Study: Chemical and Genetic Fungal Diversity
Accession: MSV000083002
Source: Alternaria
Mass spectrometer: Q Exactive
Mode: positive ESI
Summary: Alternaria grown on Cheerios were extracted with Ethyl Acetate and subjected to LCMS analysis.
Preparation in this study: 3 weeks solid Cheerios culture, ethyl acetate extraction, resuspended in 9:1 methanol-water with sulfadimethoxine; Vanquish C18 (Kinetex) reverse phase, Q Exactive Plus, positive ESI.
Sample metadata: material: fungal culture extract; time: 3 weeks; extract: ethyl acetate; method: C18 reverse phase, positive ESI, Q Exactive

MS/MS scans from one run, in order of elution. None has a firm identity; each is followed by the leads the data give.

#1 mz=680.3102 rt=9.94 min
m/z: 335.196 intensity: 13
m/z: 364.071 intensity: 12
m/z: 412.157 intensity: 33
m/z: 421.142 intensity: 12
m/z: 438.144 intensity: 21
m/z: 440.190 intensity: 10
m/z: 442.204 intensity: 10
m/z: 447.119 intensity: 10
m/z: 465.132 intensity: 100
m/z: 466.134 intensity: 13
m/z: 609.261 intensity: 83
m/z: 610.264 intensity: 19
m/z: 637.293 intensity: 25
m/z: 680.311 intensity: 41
Not annotated.

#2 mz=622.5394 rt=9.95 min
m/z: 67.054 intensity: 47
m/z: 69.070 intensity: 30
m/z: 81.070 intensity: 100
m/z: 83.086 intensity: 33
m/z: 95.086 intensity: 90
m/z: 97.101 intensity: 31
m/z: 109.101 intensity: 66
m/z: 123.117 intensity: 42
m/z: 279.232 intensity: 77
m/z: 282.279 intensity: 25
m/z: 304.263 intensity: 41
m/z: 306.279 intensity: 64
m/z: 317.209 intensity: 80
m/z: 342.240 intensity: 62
Best ion formula, uncertain: C38H72NO5+. A better scan would help confirm this.
Peak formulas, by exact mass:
- 306.279 C20H36NO+
- 304.263 C20H34NO+
- 282.279 C18H36NO+
- 279.232 C18H31O2+
- 123.117 C9H15+
- 109.101 C8H13+
- 97.101 C7H13+
- 95.086 C7H11+
- 83.086 C6H11+
- 81.070 C6H9+
- 69.070 C5H9+
- 67.054 C5H7+

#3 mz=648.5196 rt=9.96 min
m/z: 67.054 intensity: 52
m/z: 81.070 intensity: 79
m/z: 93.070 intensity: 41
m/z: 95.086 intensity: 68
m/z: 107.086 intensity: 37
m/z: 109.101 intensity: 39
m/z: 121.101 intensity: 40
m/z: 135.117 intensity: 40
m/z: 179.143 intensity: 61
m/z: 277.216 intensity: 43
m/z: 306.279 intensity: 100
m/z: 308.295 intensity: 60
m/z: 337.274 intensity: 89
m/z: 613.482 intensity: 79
Best ion formula, uncertain: C39H70NO6+.
Peak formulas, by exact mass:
- 613.482 C39H65O5+ (loss of H2O + NH3)
- 337.274 C21H37O3+
- 308.295 C20H38NO+
- 306.279 C20H36NO+
- 277.216 C18H29O2+
- 179.143 C12H19O+
- 135.117 C10H15+
- 121.101 C9H13+
- 109.101 C8H13+
- 107.086 C8H11+
- 95.086 C7H11+
- 93.070 C7H9+
- 81.070 C6H9+
- 67.054 C5H7+

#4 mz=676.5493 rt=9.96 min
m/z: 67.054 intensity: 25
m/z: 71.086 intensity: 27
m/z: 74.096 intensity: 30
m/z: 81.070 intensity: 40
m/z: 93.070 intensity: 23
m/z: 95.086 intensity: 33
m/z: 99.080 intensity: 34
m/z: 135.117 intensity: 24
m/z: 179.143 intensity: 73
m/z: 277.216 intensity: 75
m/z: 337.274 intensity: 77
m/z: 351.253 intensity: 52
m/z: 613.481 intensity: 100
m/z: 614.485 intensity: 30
Candidate ion formulas, none certain: C41H74NO6+, score 0.47. Low-mass fragments fit 135.117 C10H15+, 99.080 C6H11O+, 95.086 C7H11+, 93.070 C7H9+, 81.070 C6H9+, 74.096 C4H12N+, 71.086 C5H11+, 67.054 C5H7+.

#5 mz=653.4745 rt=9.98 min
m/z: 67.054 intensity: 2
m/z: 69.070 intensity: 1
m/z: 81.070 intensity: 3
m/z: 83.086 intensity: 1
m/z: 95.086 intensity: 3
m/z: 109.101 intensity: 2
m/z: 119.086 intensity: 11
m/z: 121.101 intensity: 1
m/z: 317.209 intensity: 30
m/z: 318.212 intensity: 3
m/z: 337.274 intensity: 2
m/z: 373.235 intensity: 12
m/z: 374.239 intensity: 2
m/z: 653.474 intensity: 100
Best ion formula, uncertain: C39H66NaO6+.
Peak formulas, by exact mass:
- 653.474 precursor
- 373.235 C21H34NaO4+
- 337.274 C21H37O3+
- 317.209 C18H30NaO3+
- 119.086 C9H11+
- 109.101 C8H13+
- 95.086 C7H11+
- 83.086 C6H11+
- 81.070 C6H9+
- 69.070 C5H9+
- 67.054 C5H7+

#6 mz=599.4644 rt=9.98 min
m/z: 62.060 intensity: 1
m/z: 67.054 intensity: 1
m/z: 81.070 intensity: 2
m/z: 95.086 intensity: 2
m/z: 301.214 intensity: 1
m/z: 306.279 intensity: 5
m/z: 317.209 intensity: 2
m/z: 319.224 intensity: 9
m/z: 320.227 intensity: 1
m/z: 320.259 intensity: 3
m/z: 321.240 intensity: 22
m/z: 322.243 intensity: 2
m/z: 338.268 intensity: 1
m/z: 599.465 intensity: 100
Best ion formula, uncertain: C36H64NaO5+.
Peak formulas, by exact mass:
- 599.465 precursor
- 321.240 C18H34NaO3+
- 319.224 C18H32NaO3+
- 317.209 C18H30NaO3+
- 95.086 C7H11+
- 81.070 C6H9+
- 67.054 C5H7+

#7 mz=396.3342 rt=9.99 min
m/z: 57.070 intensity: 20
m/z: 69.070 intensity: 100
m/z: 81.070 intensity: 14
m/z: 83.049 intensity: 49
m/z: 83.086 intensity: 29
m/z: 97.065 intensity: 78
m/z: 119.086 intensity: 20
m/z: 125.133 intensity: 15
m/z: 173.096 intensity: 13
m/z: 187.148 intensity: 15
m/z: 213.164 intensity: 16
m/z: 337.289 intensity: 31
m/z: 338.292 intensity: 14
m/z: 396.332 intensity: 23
Low-mass fragments fit 125.133 C9H17+, 119.086 C9H11+, 97.065 C6H9O+, 83.086 C6H11+, 83.049 C5H7O+, 81.070 C6H9+, 69.070 C5H9+, 57.070 C4H9+.

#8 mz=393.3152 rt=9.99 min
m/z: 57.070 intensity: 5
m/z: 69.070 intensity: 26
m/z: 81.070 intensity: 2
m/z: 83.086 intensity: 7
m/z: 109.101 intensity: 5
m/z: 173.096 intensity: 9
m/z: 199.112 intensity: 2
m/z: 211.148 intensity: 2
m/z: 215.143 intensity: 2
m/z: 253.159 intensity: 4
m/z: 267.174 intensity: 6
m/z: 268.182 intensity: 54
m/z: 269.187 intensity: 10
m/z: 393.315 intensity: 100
Tentatively Ergosta-4,6,8(14),22-tetraen-3-one, CC(C)C(C)C=CC(C)C1CCC2=C3C=CC4=CC(=O)CCC4(C)C3CCC21C (C28H40O, [M+H]+).
Structure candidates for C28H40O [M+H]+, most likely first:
- 0.68 Ergosta-4,6,8(14),22-tetraen-3-one, CC(C)C(C)C=CC(C)C1CCC2=C3C=CC4=CC(=O)CCC4(C)C3CCC21C
- 0.32 none of these
Peak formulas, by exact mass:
- 393.315 precursor
- 268.182 C19H24O+•
- 267.174 C19H23O+ (loss of C9H18)
- 253.159 C18H21O+ (loss of C10H20)
- 215.143 C15H19O+ (loss of C13H22)
- 211.148 C16H19+ (loss of C12H22O)
- 199.112 C14H15O+ (loss of C14H26)
- 173.096 C12H13O+
- 109.101 C8H13+
- 83.086 C6H11+
- 81.070 C6H9+
- 69.070 C5H9+
- 57.070 C4H9+

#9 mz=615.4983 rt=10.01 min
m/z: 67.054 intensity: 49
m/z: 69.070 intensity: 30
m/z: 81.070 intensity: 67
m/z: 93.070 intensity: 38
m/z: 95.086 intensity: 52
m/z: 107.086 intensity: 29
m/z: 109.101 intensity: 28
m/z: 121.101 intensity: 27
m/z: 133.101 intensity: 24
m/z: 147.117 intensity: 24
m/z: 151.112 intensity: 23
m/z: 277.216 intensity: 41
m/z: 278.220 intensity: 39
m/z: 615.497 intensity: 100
Ion C39H67O5+, likely [M+H]+ of C39H66O5; structure open. A better scan would help confirm this.
Peak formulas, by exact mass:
- 615.497 precursor
- 277.216 C18H29O2+
- 151.112 C10H15O+
- 147.117 C11H15+
- 133.101 C10H13+
- 121.101 C9H13+
- 109.101 C8H13+
- 107.086 C8H11+
- 95.086 C7H11+
- 93.070 C7H9+
- 81.070 C6H9+
- 69.070 C5H9+
- 67.054 C5H7+

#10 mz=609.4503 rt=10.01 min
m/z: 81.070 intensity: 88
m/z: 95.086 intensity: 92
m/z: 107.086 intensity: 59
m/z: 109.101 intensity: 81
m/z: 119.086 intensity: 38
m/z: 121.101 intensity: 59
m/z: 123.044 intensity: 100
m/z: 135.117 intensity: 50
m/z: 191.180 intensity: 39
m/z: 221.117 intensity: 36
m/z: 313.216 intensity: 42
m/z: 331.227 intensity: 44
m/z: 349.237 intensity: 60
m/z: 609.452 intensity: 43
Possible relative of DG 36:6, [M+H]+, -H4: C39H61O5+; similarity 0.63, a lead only. Candidate ion formulas, none certain: C39H61O5+, score 0.87. Top candidate: [M+H]+ of C39H60O5. Under C39H61O5+: assigned ions: 349.237 C21H33O4+, 331.227 C21H31O3+, 313.216 C21H29O2+, 221.117 C13H17O3+, 191.180 C14H23+, 135.117 C10H15+, 123.044 C7H7O2+, 121.101 C9H13+, 119.086 C9H11+, 109.101 C8H13+, 107.086 C8H11+, 95.086 C7H11+, 81.070 C6H9+.

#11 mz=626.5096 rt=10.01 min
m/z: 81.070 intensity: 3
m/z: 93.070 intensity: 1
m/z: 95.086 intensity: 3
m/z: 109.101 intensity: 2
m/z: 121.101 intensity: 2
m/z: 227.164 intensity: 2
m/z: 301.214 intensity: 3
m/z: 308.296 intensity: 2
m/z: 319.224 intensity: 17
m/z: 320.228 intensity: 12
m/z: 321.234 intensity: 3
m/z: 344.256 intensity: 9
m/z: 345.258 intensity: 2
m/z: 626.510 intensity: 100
Low-mass fragments fit 121.101 C9H13+, 109.101 C8H13+, 95.086 C7H11+, 93.070 C7H9+, 81.070 C6H9+.

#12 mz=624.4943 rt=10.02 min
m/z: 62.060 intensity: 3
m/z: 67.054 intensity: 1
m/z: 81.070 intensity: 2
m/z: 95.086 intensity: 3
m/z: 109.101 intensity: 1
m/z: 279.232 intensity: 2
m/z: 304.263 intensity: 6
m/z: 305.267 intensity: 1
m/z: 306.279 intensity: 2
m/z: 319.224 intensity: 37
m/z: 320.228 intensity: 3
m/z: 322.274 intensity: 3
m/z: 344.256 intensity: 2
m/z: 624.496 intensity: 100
Best ion formula, uncertain: C38H67NNaO4+. Another ion of the same compound would help confirm this.
Peak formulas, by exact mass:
- 624.496 precursor
- 344.256 C20H35NNaO2+
- 322.274 C20H36NO2+
- 319.224 C18H32NaO3+
- 306.279 C20H36NO+
- 304.263 C20H34NO+
- 279.232 C18H31O2+
- 95.086 C7H11+
- 81.070 C6H9+
- 67.054 C5H7+
- 62.060 C2H8NO+

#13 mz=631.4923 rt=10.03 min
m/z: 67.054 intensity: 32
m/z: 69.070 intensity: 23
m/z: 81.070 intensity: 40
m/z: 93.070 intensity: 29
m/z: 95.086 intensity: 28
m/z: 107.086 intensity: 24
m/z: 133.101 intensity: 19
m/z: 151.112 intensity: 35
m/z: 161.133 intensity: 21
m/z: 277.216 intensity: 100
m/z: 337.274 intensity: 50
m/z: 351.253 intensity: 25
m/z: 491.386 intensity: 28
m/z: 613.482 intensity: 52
Best ion formula, uncertain: C39H67O6+.
Peak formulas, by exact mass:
- 613.482 C39H65O5+ (loss of H2O)
- 351.253 C21H35O4+
- 337.274 C21H37O3+
- 277.216 C18H29O2+
- 161.133 C12H17+
- 151.112 C10H15O+
- 133.101 C10H13+
- 107.086 C8H11+
- 95.086 C7H11+
- 93.070 C7H9+
- 81.070 C6H9+
- 69.070 C5H9+
- 67.054 C5H7+

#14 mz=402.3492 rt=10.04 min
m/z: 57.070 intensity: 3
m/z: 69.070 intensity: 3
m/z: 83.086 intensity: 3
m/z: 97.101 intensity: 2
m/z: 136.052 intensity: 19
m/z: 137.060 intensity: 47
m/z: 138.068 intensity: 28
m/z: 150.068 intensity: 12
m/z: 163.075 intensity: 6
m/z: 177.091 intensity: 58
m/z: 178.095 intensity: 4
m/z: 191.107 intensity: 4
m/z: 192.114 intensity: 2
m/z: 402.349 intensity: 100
Low-mass fragments fit 137.060 C8H9O2+, 83.086 C6H11+, 69.070 C5H9+.

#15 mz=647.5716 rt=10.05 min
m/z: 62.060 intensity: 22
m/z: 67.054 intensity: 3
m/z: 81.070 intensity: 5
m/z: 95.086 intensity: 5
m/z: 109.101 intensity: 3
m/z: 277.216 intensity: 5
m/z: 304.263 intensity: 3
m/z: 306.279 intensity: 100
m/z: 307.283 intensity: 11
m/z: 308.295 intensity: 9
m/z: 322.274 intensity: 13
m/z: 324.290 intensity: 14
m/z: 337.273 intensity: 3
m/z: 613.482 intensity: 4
Candidate ion formulas, none certain: C40H75N2O4+, score 0.54. Under C40H75N2O4+: fragment formulas: 324.290 C20H38NO2+, 322.274 C20H36NO2+, 308.295 C20H38NO+, 306.279 C20H36NO+, 277.216 C18H29O2+, 95.086 C7H11+, 81.070 C6H9+, 62.060 C2H8NO+.
